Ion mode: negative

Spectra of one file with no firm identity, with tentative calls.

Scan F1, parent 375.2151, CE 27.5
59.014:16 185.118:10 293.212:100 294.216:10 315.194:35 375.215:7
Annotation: Losses from the precursor: C2H4O2 to 315.194. Small ions: 59.014 C2H3O2-. No formula scored well. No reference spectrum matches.

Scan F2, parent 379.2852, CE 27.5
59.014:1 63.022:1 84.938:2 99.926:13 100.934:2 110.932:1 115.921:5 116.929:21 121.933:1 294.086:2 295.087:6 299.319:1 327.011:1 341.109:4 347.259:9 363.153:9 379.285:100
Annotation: Losses from the precursor: CH4O to 347.259. Ion C23H39O4-, likely [M-H]- of C23H40O4; structure open.

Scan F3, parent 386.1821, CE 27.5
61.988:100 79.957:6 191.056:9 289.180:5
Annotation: Candidate ion formulas, none certain: C18H28NO8- (64% of fragment height). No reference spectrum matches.

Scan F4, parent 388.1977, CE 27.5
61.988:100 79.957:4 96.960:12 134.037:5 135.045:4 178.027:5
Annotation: Best ion formula, uncertain: C18H30NO8-.

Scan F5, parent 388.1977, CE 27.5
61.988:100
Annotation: Best ion formula, uncertain: C18H30NO8-.

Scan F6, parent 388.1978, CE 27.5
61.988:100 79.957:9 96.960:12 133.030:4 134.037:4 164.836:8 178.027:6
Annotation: Best ion formula, uncertain: C18H30NO8-.

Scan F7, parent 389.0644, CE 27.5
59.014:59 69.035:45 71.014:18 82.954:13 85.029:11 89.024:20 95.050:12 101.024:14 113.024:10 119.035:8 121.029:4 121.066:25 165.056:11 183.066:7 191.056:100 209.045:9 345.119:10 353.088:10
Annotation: Losses from the precursor: HCl to 353.088. Ion C16H18ClO9-, likely [M+Cl]- of C16H18O9; structure open.

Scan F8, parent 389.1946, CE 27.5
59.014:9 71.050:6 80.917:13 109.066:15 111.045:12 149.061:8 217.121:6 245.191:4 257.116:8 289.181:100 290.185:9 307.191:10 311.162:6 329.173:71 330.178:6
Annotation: Losses from the precursor: C2H4O2 to 329.173. Small ions: 111.045 C6H7O2-, 109.066 C7H9O-, 71.050 C4H7O-, 59.014 C2H3O2-. No formula scored well. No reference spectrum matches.

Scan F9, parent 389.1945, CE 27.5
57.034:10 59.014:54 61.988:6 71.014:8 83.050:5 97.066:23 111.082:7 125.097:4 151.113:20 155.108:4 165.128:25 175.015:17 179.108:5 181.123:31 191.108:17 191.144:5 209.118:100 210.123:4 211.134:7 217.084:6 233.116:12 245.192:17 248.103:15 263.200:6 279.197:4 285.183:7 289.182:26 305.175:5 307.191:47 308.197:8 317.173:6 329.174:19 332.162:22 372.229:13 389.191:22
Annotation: Losses from the precursor: C2H4O2 to 329.174. Small ions: 165.128 C11H17O-, 151.113 C10H15O-, 111.082 C7H11O-, 97.066 C6H9O-, 71.014 C3H3O2-, 59.014 C2H3O2-, 57.034 C3H5O-. No formula scored well. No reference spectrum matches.

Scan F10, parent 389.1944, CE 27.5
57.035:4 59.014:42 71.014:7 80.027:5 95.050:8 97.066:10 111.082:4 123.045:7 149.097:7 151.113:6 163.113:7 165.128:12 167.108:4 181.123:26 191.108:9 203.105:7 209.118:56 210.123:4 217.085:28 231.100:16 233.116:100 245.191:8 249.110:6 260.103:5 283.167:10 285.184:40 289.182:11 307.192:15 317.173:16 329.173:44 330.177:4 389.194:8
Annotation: Losses from the precursor: C2H4O2 to 329.173. Small ions: 165.128 C11H17O-, 163.113 C11H15O-, 151.113 C10H15O-, 123.045 C7H7O2-, 97.066 C6H9O-, 95.050 C6H7O-, 71.014 C3H3O2-, 59.014 C2H3O2-. No formula scored well. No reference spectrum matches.

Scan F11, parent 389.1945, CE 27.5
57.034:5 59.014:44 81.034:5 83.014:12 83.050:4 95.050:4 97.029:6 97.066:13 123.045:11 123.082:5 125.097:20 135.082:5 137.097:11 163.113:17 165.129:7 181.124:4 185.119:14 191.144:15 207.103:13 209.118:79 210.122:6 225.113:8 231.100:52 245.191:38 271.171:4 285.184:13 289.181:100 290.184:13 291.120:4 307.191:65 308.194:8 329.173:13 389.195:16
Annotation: Losses from the precursor: C2H4O2 to 329.173. Small ions: 165.129 C11H17O-, 163.113 C11H15O-, 137.097 C9H13O-, 125.097 C8H13O-, 123.045 C7H7O2-, 97.066 C6H9O-, 83.014 C4H3O2-, 59.014 C2H3O2-. No formula scored well. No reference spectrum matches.

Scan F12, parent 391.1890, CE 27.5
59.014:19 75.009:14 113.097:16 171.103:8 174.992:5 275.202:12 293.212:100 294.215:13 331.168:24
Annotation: Losses from the precursor: C2H4O2 to 331.168, H3PO4 to 293.212. Small ions: 171.103 C9H15O3-, 113.097 C7H13O-, 75.009 C2H3O3-, 59.014 C2H3O2-. No formula scored well. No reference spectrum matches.

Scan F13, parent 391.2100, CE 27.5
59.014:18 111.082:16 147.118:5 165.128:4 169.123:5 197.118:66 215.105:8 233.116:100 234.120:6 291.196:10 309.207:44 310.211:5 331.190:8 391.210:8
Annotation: Small ions: 111.082 C7H11O-, 59.014 C2H3O2-. No formula scored well. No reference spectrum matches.

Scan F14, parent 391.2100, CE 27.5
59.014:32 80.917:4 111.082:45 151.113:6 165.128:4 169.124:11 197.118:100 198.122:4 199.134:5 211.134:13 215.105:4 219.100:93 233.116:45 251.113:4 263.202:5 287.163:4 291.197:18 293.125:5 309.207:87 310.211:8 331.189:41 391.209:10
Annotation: Losses from the precursor: C2H4O2 to 331.189. Small ions: 169.124 C10H17O2-, 151.113 C10H15O-, 111.082 C7H11O-, 59.014 C2H3O2-. No formula scored well. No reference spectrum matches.

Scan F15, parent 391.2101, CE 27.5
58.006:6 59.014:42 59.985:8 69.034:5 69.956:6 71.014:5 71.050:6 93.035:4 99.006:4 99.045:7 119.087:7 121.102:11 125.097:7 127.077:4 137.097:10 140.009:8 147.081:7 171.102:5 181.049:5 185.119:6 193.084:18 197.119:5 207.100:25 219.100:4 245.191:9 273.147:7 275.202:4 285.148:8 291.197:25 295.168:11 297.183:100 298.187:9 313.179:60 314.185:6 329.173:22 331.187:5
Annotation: Small ions: 147.081 C10H11O-, 137.097 C9H13O-, 125.097 C8H13O-, 121.102 C9H13-, 119.087 C9H11-, 99.045 C5H7O2-, 71.050 C4H7O-, 59.014 C2H3O2-. No formula scored well. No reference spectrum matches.

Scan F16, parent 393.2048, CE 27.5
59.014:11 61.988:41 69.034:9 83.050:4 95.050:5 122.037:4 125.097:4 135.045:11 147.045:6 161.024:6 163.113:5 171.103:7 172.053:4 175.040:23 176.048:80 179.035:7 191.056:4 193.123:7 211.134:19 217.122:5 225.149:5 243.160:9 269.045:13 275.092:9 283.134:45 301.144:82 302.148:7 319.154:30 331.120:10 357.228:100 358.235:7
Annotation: Losses from the precursor: HCl to 357.228. Peaks explained: 357.228 C19H33O6-, 243.160 C13H23O4-, 211.134 C12H19O3-, 135.045 C8H7O2-, 69.034 C4H5O-, 59.014 C2H3O2-. The ion is C19H34ClO6-.
